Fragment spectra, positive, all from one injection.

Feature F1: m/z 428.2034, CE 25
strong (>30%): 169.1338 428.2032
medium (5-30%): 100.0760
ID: Tentative formulas, best first: C19H30N3O8+ (score 0.88, explains 100%). The first would be C19H29N3O8 as [M+H]+. If C19H30N3O8+: fragment formulas: 169.1338 C9H17N2O+, 100.0760 C5H10NO+. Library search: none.

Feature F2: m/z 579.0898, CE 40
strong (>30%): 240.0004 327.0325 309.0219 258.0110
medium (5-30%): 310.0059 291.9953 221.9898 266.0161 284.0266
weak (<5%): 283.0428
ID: Tentative formulas, best first: C28H23N2O8S2+ (score 0.31, explains 100%). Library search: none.

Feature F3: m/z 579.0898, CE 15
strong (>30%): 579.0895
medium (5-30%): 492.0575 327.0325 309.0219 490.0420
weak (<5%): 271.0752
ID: Tentative formulas, best first: C28H23N2O8S2+ (score 0.32, explains 100%). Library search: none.

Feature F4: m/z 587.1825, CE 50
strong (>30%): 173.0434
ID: Ion formula probably C22H28N8NaO10+. This ion alone may not settle the call. Estimated probability 0.89.
Assigned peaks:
  m/z 173.0434 C6H6N4NaO+

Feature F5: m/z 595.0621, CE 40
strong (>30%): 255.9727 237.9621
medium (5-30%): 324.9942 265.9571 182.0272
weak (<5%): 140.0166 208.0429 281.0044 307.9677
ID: Likely inorganic or metal-containing ion. Estimated probability 0.80.

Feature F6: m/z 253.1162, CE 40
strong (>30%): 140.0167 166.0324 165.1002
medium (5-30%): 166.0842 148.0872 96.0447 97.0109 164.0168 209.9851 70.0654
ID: Composition C10H18N2NaO4+; not identified further. Some main peaks are unassigned, so the spectrum may be mixed.

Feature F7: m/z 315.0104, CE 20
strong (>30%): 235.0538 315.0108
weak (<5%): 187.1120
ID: Losses from the precursor: SO3 to 235.0538. Tentative formulas, best first: C11H11N2O5S2+ (score 0.45, explains 58%). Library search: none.

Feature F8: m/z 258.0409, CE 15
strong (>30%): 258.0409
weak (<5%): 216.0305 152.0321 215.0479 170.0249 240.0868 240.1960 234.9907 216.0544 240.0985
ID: Tentatively S(2-carboxyethyl)mercapturic acid, CC(=O)NC(CSCCC(=O)O)C(=O)O or a related isomer (C8H13NO5S, [M+Na]+). Class: Carboxylic acids and derivatives. Estimated probability 0.51.
Candidates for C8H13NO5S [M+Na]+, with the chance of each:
  S(2-carboxyethyl)mercapturic acid, CC(=O)NC(CSCCC(=O)O)C(=O)O, p=29%
  none of these, p=71%
Assigned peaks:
  m/z 152.0321 C5H7NNaO3+ (loss of C3H6O2S)
  m/z 170.0249 C5H9NNaO2S+ (loss of C3H4O3)
  m/z 216.0305 C6H11NNaO4S+ (loss of C2H2O)
  m/z 258.0409 C8H13NNaO5S+ (precursor)

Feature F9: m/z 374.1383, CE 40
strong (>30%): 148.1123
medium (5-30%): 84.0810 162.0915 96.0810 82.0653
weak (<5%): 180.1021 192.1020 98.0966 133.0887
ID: Tentative formulas, best first: C15H24N3O6S+ (score 0.51, explains 97%); C23H20NO4+ (score 0.15, explains 89%). The first would be C15H23N3O6S as [M+H]+. If C15H24N3O6S+: main product ions: 192.1020 C11H14NO2+, 180.1021 C10H14NO2+, 162.0915 C10H12NO+, 148.1123 C10H14N+, 96.0810 C6H10N+, 84.0810 C5H10N+, 82.0653 C5H8N+. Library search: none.

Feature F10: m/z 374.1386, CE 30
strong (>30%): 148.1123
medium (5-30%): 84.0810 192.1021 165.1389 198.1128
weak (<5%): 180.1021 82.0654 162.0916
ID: Tentative formulas, best first: C15H24N3O6S+ (score 0.81, explains 100%). The first would be C15H23N3O6S as [M+H]+. If C15H24N3O6S+: peaks explained: 198.1128 C10H16NO3+, 192.1021 C11H14NO2+, 180.1021 C10H14NO2+, 165.1389 C10H17N2+, 148.1123 C10H14N+, 84.0810 C5H10N+. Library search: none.

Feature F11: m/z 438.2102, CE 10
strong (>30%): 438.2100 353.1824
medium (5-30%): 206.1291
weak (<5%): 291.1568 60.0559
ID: No confident formula. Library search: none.

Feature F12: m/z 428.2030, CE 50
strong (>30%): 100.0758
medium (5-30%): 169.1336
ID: Tentative formulas, best first: C19H30N3O8+ (score 0.74, explains 100%). The first would be C19H29N3O8 as [M+H]+. If C19H30N3O8+: assigned ions: 169.1336 C9H17N2O+, 100.0758 C5H10NO+. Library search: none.

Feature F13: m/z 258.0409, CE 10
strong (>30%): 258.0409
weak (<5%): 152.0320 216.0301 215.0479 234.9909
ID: C8H13NNaO5S+; most likely C8H13NO5S as [M+Na]+. No structure assigned. Class: Carboxylic acids and derivatives. Estimated probability 0.79.
Assigned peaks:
  m/z 152.0320 C5H7NNaO3+ (loss of C3H6O2S)
  m/z 216.0301 C6H11NNaO4S+ (loss of C2H2O)
  m/z 258.0409 C8H13NNaO5S+ (precursor)

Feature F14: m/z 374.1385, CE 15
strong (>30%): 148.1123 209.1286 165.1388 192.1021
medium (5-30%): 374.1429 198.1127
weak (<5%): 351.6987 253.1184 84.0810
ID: Tentative formulas, best first: C15H24N3O6S+ (score 0.72, explains 86%). The first would be C15H23N3O6S as [M+H]+. If C15H24N3O6S+: fragments: 253.1184 C12H17N2O4+, 209.1286 C11H17N2O2+, 198.1127 C10H16NO3+, 192.1021 C11H14NO2+, 165.1388 C10H17N2+, 148.1123 C10H14N+. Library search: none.

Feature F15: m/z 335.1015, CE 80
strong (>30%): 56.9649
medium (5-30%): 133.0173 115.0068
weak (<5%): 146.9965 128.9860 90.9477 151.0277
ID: Reads as calcium adduct ion (CaC12H23O8+). Estimated probability 0.77.

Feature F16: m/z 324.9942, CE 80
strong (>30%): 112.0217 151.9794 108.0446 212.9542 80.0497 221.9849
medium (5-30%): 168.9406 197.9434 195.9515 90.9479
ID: Likely inorganic or metal-containing ion. Estimated probability 0.65.

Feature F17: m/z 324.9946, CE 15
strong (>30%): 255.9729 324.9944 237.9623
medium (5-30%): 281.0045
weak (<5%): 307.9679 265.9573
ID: Likely inorganic or metal-containing ion. Estimated probability 0.65.

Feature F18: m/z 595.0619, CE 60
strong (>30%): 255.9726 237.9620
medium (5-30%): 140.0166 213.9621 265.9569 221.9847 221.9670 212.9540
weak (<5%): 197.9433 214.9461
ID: Likely inorganic or metal-containing ion. Estimated probability 0.80.

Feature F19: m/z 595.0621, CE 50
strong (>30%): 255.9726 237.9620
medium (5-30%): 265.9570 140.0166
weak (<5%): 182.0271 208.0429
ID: Likely inorganic or metal-containing ion. Estimated probability 0.80.

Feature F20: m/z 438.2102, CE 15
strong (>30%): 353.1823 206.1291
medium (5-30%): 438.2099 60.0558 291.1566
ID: No confident formula. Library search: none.

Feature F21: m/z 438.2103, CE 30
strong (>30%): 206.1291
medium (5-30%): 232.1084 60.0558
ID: No confident formula. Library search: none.

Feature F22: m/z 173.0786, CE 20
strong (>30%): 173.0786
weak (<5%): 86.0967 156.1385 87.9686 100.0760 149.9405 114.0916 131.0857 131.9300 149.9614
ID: Fragments with one fitting formula: 100.0760 C5H10NO+. No confident formula. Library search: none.

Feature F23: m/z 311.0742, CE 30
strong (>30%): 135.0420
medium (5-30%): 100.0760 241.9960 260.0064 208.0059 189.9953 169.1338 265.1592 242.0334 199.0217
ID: Losses from the precursor: C6H8O6 to 135.0420. Fragments with one fitting formula: 100.0760 C5H10NO+. No confident formula. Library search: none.

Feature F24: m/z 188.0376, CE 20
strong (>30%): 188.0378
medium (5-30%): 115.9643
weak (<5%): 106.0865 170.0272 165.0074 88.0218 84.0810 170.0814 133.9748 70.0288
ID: Ion formula probably C7H10NO3S+. A better scan would help confirm this.

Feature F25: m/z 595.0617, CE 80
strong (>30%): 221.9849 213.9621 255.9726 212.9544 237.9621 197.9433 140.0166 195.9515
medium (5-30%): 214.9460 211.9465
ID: Likely inorganic or metal-containing ion. Estimated probability 0.65.

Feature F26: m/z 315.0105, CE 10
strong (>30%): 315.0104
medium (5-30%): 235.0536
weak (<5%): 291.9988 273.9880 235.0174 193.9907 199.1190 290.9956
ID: Losses from the precursor: SO3 to 235.0536. Tentative formulas, best first: C11H11N2O5S2+ (score 0.58, explains 58%). The first would be C11H10N2O5S2 as [M+H]+. If C11H11N2O5S2+: fragments: 235.0536 C11H11N2O2S+, 235.0174 C10H7N2O3S+. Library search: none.

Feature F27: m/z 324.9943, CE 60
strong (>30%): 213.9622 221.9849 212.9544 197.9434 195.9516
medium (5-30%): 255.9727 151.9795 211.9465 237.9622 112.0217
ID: Likely inorganic or metal-containing ion. Estimated probability 0.80.

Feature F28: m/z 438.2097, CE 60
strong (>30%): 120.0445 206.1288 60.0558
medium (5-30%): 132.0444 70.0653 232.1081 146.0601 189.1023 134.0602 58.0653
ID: Fragments with one fitting formula: 70.0653 C4H8N+, 58.0653 C3H8N+. Possible markers: 70.0653 (proline immonium). No confident formula. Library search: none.

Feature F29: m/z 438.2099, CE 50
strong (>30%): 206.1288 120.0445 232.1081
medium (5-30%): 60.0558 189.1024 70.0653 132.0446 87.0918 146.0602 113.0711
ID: Fragments with one fitting formula: 113.0711 C5H9N2O+, 87.0918 C4H11N2+, 70.0653 C4H8N+. No confident formula. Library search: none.

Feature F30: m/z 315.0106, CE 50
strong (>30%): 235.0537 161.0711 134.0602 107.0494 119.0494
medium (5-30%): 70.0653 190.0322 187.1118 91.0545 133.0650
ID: Losses from the precursor: SO3 to 235.0537. Tentative formulas, best first: C11H11N2O5S2+ (score 0.58, explains 95%). The first would be C11H10N2O5S2 as [M+H]+. If C11H11N2O5S2+: peaks explained: 235.0537 C11H11N2O2S+, 190.0322 C10H8NOS+, 161.0711 C9H9N2O+, 134.0602 C8H8NO+, 133.0650 C9H9O+, 119.0494 C8H7O+, 107.0494 C7H7O+, 91.0545 C7H7+. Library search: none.

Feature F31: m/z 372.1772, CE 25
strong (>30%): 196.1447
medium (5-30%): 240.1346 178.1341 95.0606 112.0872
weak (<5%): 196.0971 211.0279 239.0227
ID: Losses from the precursor: C5H8O4 to 240.1346, C6H8O6 to 196.1447. Tentative formulas, best first: C16H26N3O7+ (score 0.73, explains 77%). If C16H26N3O7+: fragment formulas: 240.1346 C11H18N3O3+, 196.1447 C10H18N3O+, 196.0971 C10H14NO3+, 178.1341 C10H16N3+, 112.0872 C5H10N3+, 95.0606 C5H7N2+. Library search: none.

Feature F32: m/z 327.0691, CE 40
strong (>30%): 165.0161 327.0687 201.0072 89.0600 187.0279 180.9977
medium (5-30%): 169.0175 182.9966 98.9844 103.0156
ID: Losses from the precursor: C6H10O5 to 165.0161. Fragments with one fitting formula: 89.0600 C4H9O2+. Possible markers: 89.0600 (polyethylene glycol unit). No confident formula. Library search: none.

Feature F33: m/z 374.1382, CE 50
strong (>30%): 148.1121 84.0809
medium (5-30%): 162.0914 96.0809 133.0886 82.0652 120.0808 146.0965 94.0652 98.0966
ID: Tentative formulas, best first: C15H24N3O6S+ (score 0.50, explains 100%); C23H20NO4+ (score 0.16, explains 97%). The first would be C15H23N3O6S as [M+H]+. If C15H24N3O6S+: fragment formulas: 162.0914 C10H12NO+, 148.1121 C10H14N+, 146.0965 C10H12N+, 120.0808 C8H10N+, 98.0966 C6H12N+, 96.0809 C6H10N+, 94.0652 C6H8N+, 84.0809 C5H10N+, 82.0652 C5H8N+. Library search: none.

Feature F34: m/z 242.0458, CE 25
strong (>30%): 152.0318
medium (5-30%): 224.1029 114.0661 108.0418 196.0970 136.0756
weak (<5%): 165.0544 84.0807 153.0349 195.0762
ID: C8H13NNaO4S+; most likely C8H13NO4S as [M+Na]+. No structure assigned. Class: Carboxylic acids and derivatives. A better scan would help confirm this. Estimated probability 0.85.
Assigned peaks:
  m/z 84.0807 C5H10N+ (loss of C3H3NaO4S)
  m/z 108.0418 C4H7NNaO+ (loss of C4H6O3S)
  m/z 136.0756 C8H10NO+ (loss of H3NaO3S)
  m/z 152.0318 C5H7NNaO3+ (loss of C3H6OS)

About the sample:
Organism listed for the study: Homo sapiens
Title: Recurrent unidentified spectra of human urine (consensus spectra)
